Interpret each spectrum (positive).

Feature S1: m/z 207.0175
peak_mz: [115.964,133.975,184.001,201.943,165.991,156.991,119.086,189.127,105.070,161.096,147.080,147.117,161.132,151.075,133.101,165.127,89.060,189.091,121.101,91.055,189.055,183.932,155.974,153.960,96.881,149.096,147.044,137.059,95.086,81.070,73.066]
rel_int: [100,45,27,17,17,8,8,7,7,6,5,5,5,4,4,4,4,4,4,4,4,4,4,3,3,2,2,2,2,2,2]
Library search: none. Formula: undetermined. tR 7.7 min.

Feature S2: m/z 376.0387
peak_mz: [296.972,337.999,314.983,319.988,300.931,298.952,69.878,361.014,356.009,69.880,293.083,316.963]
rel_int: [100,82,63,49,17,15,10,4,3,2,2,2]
Reads as inorganic or metal-containing ion. (p = 0.80). tR 7.4 min.

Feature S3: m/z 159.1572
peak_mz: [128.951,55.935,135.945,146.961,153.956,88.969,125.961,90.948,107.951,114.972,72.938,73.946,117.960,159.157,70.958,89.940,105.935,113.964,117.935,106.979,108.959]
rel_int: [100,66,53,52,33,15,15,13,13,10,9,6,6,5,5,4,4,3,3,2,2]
Ion formula probably C9H20NO+. The selected precursor is its M+1 isotope peak. tR 7.3 min.

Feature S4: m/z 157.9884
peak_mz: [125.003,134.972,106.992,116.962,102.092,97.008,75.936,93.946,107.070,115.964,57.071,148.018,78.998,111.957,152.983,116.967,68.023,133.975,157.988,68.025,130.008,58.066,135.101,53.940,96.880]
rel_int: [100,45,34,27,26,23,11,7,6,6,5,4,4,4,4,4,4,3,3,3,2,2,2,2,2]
Reads as calcium adduct ion (CaC5H5NONa+). (p = 0.66). tR 7.6 min.

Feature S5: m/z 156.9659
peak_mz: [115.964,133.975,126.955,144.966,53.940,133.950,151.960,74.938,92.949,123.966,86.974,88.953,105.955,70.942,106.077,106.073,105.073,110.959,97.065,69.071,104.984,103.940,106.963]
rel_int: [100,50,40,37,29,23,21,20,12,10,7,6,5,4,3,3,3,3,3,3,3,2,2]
Reads as inorganic or metal-containing ion. (p = 0.80). tR 7.6 min.

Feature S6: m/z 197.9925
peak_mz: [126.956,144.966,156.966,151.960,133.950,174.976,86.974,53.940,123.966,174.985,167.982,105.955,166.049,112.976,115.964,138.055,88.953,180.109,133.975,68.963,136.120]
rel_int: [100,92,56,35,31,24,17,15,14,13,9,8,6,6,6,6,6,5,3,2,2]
Reads as inorganic or metal-containing ion. (p = 0.80). tR 7.4 min.

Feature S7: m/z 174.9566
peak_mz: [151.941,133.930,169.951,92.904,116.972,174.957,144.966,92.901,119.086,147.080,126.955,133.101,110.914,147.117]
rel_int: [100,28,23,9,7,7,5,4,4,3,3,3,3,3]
Reads as inorganic or metal-containing ion. (p = 0.80). tR 8.1 min.

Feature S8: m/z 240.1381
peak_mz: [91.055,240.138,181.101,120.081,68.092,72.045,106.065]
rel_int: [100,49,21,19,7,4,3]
Tentatively N,N-dibenzylacetamide, CC(=O)N(Cc1ccccc1)Cc1ccccc1 (C16H17NO, [M+H]+). (p = 0.59). tR 8.1 min.
Chance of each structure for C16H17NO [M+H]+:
N,N-dibenzylacetamide, CC(=O)N(Cc1ccccc1)Cc1ccccc1 (0.59)
other (0.41)
Peaks:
91.055 C7H7+
120.081 C8H10N+
181.101 C14H13+
240.138 C16H18NO+ (precursor)

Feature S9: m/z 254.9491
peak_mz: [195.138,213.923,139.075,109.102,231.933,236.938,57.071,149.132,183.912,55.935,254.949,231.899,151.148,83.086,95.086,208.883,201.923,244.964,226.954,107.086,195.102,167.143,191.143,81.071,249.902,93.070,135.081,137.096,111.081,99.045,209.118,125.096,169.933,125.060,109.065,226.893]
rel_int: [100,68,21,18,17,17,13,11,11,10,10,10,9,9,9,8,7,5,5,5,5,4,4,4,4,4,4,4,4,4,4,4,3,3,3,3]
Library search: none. Formula: undetermined. Mass differences fit H2O to 236.938. tR 7.7 min.

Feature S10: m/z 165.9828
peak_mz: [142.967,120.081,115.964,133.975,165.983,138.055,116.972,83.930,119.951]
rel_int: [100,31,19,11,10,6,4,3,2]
Reads as inorganic or metal-containing ion. (p = 0.80). tR 8.0 min.

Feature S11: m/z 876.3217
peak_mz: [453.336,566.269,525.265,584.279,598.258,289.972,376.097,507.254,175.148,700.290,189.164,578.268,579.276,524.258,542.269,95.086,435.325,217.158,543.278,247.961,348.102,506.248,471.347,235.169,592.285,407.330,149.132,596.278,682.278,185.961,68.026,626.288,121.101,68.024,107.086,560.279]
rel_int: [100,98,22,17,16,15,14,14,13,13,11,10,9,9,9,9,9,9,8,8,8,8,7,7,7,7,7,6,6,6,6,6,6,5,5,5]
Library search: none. Formula: undetermined. Mass differences fit C6H8O6 to 700.290. tR 7.5 min.

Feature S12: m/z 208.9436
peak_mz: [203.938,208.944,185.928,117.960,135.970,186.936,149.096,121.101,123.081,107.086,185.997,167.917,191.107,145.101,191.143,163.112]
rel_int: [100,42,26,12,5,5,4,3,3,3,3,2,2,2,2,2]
Reads as inorganic or metal-containing ion. (p = 0.80). tR 7.4 min.

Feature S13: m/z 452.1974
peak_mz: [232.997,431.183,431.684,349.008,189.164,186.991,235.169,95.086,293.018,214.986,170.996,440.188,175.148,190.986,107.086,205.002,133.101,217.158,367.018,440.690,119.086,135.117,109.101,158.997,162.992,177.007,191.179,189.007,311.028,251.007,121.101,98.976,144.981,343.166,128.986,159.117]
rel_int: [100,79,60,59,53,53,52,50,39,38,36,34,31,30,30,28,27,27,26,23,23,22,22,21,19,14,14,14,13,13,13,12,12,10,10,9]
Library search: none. Formula: undetermined. tR 7.6 min.

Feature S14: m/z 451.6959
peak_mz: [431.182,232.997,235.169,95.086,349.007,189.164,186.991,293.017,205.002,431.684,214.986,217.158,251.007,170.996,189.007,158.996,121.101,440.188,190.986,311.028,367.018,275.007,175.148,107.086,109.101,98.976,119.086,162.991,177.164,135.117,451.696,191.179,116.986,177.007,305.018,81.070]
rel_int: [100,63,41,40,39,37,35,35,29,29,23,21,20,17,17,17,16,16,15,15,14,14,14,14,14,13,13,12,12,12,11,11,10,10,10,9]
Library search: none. Formula: undetermined. tR 7.5 min.

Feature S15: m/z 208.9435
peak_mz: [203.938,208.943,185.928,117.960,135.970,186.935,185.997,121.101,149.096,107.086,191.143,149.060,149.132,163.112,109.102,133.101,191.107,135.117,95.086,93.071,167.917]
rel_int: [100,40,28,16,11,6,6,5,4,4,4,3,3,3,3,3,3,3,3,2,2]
Reads as inorganic or metal-containing ion. (p = 0.80). tR 8.0 min.

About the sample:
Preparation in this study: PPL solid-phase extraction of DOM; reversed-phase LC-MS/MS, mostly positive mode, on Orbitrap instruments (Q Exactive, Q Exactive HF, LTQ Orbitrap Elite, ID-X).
Run type: pooled QC
Method: laboratory 9
Data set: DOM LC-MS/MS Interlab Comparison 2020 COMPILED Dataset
Keywords: Dissolved Organic Matter, interlab comparison
Accession: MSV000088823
